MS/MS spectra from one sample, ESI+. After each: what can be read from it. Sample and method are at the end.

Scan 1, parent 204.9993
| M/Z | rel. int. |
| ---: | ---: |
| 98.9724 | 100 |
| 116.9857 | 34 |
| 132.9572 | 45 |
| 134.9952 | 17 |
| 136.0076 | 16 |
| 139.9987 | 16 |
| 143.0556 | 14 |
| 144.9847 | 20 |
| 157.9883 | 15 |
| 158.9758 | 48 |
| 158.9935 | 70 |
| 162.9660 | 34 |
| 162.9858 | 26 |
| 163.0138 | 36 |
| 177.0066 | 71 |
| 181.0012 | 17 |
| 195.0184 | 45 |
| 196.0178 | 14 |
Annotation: Ion formula probably C6H6ClN2O4+. A better scan would help confirm this. Observed at 1.4 min.

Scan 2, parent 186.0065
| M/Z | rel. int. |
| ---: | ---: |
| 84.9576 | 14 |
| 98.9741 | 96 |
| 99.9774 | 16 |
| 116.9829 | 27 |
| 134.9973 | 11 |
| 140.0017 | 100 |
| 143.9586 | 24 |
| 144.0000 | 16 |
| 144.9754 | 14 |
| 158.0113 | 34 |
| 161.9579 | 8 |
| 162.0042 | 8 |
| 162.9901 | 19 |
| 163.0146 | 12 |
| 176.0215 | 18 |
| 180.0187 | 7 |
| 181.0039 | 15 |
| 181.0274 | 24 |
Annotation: Reads as calcium adduct ion (CaC6H7N2ONa+). Observed at 2.3 min.

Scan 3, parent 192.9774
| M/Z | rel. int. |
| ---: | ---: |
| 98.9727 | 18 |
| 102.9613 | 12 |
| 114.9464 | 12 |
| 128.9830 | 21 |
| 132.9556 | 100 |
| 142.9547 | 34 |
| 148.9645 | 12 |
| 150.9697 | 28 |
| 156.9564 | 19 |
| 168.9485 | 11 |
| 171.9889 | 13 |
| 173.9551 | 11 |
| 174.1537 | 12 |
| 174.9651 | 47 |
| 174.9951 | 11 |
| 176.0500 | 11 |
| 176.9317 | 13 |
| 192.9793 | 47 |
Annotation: Ion formula probably C3H6NaO6S+. Observed at 2.6 min.

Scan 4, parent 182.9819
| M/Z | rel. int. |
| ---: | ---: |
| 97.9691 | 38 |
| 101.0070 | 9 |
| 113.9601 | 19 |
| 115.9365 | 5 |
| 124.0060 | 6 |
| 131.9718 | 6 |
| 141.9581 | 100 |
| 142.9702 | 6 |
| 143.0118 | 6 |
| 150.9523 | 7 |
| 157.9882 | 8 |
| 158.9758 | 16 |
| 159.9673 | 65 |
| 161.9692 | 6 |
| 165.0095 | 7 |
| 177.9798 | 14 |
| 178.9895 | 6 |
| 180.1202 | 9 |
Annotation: Likely inorganic or metal-containing ion. Observed at 2.9 min.

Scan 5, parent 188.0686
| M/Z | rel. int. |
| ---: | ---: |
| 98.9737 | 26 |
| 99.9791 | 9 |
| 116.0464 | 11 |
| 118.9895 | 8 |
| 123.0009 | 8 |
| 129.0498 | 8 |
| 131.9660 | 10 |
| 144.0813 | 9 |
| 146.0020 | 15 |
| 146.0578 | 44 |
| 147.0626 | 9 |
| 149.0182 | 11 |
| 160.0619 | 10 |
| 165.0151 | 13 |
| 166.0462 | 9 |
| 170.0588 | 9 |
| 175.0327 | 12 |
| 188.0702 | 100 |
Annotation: Neutral losses: H2O to 170.0588, C2H2O to 146.0578. Observed at 2.9 min.

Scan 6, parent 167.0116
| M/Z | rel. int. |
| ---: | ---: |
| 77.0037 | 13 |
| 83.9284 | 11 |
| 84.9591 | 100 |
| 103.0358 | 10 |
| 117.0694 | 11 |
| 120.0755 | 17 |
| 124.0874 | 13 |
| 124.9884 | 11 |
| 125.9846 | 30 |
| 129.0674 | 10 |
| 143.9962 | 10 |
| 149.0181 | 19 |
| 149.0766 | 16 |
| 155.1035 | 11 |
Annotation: Likely inorganic or metal-containing ion. A better scan would help confirm this. Observed at 3.4 min.

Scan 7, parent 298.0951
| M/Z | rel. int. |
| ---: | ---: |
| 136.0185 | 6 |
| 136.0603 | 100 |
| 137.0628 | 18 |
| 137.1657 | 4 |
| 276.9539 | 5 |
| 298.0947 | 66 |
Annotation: [M+H]+ of C11H15N5O3S; a weak lead is 5'-methylthioadenosine, CSCC1OC(n2cnc3c(N)ncnc32)C(O)C1O or something close to it. Observed at 3.4 min.
Structure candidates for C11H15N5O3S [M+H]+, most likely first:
- 5'-methylthioadenosine, CSCC1OC(n2cnc3c(N)ncnc32)C(O)C1O, p=0.47
- other, p=0.53
Assigned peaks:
- m/z 136.0603 C5H6N5+
- m/z 298.0947 C11H16N5O3S+ precursor

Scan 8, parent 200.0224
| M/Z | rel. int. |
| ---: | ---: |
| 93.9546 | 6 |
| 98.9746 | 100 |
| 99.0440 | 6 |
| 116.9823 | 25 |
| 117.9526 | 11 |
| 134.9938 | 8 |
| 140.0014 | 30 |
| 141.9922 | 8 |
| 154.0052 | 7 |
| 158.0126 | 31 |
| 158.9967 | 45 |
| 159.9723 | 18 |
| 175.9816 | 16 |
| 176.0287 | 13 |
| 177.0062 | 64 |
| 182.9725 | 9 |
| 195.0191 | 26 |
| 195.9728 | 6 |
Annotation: Reads as calcium adduct ion (CaC6H10NO4+). Observed at 3.5 min.

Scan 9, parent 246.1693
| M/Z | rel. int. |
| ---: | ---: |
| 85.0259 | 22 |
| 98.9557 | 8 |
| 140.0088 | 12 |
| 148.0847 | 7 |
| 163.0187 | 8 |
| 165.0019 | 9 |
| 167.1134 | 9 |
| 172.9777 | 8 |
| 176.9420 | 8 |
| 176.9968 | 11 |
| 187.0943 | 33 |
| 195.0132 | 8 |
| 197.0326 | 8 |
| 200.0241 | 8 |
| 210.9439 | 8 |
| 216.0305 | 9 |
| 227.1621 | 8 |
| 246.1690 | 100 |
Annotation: Ion formula probably C12H24NO4+. Observed at 3.5 min.

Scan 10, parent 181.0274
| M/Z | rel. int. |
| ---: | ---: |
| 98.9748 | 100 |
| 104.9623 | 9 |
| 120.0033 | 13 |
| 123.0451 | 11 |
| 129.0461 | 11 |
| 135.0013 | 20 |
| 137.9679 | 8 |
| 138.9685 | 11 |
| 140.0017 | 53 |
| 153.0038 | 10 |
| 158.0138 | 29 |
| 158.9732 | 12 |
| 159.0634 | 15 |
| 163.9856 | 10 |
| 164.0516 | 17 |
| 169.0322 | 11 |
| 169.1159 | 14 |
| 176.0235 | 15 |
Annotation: Ion formula probably C4H9N2O4S+. This ion alone may not settle the call. Some main peaks are unassigned, so the spectrum may be mixed. Observed at 4.8 min.

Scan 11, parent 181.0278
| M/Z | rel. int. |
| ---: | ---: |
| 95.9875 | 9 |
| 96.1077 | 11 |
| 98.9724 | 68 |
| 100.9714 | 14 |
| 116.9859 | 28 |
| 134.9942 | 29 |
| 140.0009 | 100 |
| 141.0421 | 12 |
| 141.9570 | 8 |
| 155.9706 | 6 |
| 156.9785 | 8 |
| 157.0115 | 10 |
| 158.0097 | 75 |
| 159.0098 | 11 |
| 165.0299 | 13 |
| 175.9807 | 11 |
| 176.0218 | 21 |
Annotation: Reads as calcium adduct ion (CaC6H9N2O2+). Observed at 5.1 min.

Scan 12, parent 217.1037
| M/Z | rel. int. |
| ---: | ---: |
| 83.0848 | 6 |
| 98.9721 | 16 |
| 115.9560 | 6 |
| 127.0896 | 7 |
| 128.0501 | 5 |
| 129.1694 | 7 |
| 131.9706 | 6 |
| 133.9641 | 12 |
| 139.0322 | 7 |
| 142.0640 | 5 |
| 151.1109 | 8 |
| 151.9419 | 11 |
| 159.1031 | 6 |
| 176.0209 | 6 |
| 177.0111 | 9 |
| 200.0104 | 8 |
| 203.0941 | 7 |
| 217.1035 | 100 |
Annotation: No confident match or formula. Observed at 5.3 min.

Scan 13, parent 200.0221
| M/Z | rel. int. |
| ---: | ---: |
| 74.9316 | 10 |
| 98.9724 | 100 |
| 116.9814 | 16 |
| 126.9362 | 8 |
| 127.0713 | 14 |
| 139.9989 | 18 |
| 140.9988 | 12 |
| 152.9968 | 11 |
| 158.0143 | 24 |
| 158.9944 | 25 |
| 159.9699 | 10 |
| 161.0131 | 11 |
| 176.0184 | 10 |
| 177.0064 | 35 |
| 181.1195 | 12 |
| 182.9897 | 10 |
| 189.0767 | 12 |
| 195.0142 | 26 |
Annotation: Reads as calcium adduct ion (CaC6H10NO4+). Observed at 5.5 min.

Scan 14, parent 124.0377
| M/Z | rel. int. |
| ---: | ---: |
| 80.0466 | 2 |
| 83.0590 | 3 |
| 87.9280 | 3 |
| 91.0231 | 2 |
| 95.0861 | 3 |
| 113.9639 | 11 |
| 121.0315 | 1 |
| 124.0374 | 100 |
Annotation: Neutral losses: CO2 to 80.0466. Observed at 5.6 min.

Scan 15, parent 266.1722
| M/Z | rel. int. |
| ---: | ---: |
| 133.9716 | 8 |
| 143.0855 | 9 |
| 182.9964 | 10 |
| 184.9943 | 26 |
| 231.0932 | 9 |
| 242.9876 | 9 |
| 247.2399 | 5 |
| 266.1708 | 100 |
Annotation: The ion is C13H25NNaO3+. This ion alone may not settle the call. Observed at 6.0 min.

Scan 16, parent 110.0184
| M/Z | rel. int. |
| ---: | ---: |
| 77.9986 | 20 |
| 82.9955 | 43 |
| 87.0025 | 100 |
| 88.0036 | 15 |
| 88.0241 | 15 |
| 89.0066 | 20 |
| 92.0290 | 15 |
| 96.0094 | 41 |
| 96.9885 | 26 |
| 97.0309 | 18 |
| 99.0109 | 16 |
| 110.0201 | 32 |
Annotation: Reads as magnesium adduct ion (MgC2H7O2Na+). A better scan would help confirm this. Observed at 6.2 min.

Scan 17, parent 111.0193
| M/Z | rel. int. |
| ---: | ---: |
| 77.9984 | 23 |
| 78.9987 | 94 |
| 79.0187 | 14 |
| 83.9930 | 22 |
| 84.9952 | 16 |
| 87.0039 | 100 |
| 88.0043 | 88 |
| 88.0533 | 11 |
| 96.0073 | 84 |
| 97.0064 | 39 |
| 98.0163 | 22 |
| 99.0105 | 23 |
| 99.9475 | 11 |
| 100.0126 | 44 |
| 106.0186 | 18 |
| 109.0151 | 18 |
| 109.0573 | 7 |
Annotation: Unassigned. Observed at 7.9 min.

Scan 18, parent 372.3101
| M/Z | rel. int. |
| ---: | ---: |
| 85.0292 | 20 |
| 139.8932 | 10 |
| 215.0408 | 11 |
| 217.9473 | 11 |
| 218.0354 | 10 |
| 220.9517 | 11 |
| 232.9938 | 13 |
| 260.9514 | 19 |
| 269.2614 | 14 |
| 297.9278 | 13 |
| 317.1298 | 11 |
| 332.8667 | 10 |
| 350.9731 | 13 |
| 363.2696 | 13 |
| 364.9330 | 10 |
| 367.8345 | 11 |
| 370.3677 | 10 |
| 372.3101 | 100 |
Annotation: Ion formula probably C21H42NO4+. Observed at 8.0 min.

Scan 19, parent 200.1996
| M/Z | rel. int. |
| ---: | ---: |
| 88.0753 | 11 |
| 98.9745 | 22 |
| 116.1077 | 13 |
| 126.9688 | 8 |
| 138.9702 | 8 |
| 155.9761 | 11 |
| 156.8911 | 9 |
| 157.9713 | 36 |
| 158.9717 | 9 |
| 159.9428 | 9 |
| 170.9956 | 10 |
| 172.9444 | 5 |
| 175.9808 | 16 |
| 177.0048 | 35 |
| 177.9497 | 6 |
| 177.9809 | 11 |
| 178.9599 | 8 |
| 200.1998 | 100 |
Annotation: Ion formula probably C12H26NO+. A better scan would help confirm this. Some main peaks are unassigned, so the spectrum may be mixed. Observed at 8.0 min.

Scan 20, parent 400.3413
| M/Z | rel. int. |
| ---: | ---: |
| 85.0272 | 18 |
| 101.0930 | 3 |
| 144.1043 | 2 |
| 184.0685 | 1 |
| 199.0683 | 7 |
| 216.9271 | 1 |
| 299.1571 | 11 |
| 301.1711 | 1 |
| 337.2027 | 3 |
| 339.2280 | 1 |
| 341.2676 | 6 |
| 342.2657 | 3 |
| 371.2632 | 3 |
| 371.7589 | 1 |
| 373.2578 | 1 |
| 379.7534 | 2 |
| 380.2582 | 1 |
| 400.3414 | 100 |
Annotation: The ion is C23H46NO4+. Observed at 8.8 min.

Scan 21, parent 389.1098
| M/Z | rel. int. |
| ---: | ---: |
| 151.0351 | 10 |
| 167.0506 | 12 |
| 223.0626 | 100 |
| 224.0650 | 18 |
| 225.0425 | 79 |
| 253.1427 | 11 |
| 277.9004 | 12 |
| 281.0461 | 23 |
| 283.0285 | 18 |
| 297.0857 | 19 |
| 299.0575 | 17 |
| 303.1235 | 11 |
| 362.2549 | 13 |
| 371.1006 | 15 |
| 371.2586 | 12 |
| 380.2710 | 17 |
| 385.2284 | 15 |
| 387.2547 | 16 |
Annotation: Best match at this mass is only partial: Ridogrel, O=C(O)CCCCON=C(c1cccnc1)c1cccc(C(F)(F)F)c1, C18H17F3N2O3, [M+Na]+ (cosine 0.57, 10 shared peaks). Observed at 9.1 min.

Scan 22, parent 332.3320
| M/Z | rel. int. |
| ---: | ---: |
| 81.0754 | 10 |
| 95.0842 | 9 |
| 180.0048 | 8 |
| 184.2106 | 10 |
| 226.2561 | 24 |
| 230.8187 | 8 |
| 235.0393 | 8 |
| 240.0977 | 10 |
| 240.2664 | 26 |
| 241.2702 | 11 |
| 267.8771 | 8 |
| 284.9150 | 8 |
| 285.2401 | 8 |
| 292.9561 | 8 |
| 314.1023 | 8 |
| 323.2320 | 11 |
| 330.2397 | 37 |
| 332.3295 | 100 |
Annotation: Ion formula probably C23H42N+. Observed at 9.1 min.

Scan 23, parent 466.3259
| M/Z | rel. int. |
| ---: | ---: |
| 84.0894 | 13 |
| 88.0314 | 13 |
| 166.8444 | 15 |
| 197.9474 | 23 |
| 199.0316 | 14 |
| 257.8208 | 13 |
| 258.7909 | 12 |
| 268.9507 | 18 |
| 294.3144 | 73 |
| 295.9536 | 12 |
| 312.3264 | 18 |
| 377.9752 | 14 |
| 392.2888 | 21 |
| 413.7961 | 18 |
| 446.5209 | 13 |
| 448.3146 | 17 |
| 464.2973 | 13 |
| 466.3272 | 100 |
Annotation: The ion is C23H49NO6P+. A better scan would help confirm this. Some main peaks are unassigned, so the spectrum may be mixed. Observed at 9.4 min.

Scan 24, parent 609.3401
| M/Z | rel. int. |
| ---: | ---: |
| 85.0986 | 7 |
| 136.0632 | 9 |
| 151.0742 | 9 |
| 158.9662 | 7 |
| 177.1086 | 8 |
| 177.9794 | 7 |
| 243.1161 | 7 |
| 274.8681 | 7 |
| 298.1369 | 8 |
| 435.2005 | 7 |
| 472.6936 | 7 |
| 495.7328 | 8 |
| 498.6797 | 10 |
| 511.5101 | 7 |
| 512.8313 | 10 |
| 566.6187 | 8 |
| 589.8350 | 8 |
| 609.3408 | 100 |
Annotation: Ion formula probably C34H50NaO8+. This ion alone may not settle the call. Observed at 9.8 min.

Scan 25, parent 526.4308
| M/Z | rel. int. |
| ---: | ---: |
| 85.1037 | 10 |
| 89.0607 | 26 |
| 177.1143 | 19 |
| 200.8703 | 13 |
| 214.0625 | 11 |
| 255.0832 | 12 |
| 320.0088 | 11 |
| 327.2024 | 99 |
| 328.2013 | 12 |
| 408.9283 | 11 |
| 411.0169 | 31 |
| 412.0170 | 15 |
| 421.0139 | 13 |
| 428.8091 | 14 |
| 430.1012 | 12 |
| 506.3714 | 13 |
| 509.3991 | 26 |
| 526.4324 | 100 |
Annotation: Ion formula probably C27H60NO8+. This spectrum alone may not be enough to confirm it. Observed at 9.8 min.

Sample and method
Sample origin: Mus musculus
Instrument: maXis
Health: autism spectrum disorder model
Dataset: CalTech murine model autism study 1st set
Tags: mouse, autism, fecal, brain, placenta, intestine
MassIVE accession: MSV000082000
